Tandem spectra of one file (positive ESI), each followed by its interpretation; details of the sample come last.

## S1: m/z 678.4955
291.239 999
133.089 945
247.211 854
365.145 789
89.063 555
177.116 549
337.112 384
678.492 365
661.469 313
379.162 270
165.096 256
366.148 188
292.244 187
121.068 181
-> Mass differences fit NH3 to 661.469. No formula scored well. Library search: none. It comes off at 427 s.

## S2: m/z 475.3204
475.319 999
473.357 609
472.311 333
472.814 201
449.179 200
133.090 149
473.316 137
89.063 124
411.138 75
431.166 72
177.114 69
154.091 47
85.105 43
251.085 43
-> Ion formula probably C27H43N2O5+. The call may need more than this one scan. Some main peaks are unassigned, so the spectrum may be mixed. It comes off at 436 s.

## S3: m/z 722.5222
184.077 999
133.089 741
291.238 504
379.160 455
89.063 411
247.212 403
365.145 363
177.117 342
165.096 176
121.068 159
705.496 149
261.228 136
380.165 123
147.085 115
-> Mass differences fit NH3 to 705.496. No formula scored well. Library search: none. It comes off at 428 s.

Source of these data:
Species: Homo sapiens
MS platform: maXis
Study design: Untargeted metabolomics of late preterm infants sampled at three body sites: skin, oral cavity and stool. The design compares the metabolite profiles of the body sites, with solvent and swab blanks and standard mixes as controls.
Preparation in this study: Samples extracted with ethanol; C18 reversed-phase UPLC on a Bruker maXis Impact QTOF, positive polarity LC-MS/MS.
Method: C18 RP-UPLC maXis Impact positive mode
Material: oral cavity swab
Clinical group: healthy late preterm infant
